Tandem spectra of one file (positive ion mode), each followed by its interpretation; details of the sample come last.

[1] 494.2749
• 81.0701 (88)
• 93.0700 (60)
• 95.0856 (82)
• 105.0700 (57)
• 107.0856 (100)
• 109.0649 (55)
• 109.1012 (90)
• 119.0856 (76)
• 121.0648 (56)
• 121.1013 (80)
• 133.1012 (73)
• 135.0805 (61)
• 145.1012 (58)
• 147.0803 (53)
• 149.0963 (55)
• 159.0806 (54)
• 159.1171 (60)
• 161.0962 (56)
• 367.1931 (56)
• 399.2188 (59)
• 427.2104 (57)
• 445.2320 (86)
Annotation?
Fragment formulas: 109.1012 C8H13+, 107.0856 C8H11+. Best ion formula, uncertain: C26H40NO8+. Eluted at 586 s.

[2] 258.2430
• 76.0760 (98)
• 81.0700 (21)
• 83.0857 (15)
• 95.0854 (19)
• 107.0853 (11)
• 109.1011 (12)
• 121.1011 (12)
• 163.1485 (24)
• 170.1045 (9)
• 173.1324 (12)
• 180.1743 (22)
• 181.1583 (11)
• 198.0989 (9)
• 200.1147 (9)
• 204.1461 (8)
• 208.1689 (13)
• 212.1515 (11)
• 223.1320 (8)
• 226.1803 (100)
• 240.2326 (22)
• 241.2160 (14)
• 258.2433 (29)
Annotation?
Mass differences fit NH3 to 241.2160, H2O to 240.2326. Fragment formulas: 240.2326 C15H30NO+, 163.1485 C12H19+, 76.0760 C3H10NO+. Ion C15H32NO2+, likely [M+H]+ of C15H31NO2; structure open. Likely class: Fatty Acyls. Eluted at 593 s.

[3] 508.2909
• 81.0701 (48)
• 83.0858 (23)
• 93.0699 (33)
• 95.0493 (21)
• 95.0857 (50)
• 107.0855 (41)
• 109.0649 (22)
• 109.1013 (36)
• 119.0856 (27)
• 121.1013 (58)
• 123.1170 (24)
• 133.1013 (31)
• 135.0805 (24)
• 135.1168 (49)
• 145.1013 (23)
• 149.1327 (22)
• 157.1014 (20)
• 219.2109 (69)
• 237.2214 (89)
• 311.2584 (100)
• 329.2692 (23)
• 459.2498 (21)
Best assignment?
Fragment formulas: 311.2584 C19H35O3+, 237.2214 C16H29O+, 219.2109 C16H27+. Best ion formula, uncertain: C27H42NO8+. Eluted at 597 s.

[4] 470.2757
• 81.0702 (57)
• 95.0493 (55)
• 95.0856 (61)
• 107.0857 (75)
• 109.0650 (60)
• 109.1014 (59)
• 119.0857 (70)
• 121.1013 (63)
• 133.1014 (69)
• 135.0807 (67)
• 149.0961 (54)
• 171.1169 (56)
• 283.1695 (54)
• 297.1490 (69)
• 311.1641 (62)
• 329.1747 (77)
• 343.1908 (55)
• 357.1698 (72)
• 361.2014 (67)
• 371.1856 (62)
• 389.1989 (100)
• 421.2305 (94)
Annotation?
Fragment formulas: 361.2014 C21H29O5+, 357.1698 C21H25O5+, 135.0807 C9H11O+, 133.1014 C10H13+, 119.0857 C9H11+, 107.0857 C8H11+. The ion is C24H40NO8+. Eluted at 598 s.

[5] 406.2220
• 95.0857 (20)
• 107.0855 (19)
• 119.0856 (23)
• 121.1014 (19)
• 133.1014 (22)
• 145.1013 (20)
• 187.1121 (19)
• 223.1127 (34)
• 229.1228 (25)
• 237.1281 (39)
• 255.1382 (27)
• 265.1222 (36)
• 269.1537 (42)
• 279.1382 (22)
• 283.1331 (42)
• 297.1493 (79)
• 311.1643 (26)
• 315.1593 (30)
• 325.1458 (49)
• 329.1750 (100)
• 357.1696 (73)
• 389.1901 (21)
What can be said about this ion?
Mass differences fit C3H9NO2 to 315.1593. Fragment formulas: 357.1696 C21H25O5+, 329.1750 C20H25O4+, 297.1493 C19H21O3+, 269.1537 C18H21O2+. Ion C22H32NO6+, likely [M+NH4]+ of C22H28O6; structure open. Eluted at 598 s.

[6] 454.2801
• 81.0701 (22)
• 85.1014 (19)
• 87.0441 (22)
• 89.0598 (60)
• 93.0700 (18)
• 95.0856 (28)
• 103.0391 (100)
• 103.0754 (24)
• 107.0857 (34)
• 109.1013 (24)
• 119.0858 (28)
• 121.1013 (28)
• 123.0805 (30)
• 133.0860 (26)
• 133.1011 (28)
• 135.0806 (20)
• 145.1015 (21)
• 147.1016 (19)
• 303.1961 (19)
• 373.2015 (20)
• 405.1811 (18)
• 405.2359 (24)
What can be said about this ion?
Peaks explained: 123.0805 C8H11O+, 119.0858 C9H11+, 107.0857 C8H11+, 103.0391 C4H7O3+. Best ion formula, uncertain: C24H40NO7+. Eluted at 612 s.

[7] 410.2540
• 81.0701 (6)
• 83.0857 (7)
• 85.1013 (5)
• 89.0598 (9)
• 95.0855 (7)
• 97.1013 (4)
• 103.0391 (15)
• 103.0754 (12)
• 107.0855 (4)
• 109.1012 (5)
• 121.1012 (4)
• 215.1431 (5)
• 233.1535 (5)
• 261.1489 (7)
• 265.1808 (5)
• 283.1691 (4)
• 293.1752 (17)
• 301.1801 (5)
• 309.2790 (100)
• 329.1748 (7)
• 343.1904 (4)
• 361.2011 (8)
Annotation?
Fragments: 293.1752 C17H25O4+, 103.0391 C4H7O3+. Best ion formula, uncertain: C22H36NO6+. Much of the strong signal is not assigned to this ion. Eluted at 612 s.

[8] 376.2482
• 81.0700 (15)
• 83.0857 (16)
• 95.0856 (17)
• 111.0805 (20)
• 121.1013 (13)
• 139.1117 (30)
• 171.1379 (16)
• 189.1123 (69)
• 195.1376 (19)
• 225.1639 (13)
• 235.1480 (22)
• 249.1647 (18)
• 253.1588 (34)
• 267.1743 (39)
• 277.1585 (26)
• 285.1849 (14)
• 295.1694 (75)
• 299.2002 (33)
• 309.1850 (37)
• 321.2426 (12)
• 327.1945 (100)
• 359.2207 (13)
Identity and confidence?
Mass differences fit NH3 to 359.2207, C3H9NO2 to 285.1849. Fragment formulas: 295.1694 C20H23O2+, 189.1123 C9H17O4+. Ion C22H34NO4+, likely [M+NH4]+ of C22H30O4; structure open. Eluted at 638 s.

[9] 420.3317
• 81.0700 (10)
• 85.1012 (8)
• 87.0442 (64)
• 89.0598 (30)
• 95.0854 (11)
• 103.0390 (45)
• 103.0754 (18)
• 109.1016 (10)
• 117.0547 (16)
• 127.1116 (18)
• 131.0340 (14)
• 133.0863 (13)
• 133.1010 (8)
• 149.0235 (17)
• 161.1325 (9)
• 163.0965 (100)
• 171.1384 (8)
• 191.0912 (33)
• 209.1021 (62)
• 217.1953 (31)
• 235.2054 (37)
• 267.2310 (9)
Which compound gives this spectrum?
Best ion formula, uncertain: C22H46NO6+. Another ion of the same compound would help confirm this. Eluted at 661 s.

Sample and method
Source given for the study: Ocean Environmental Samples
Acquired on: Q Exactive
Method: Q Exactive
Data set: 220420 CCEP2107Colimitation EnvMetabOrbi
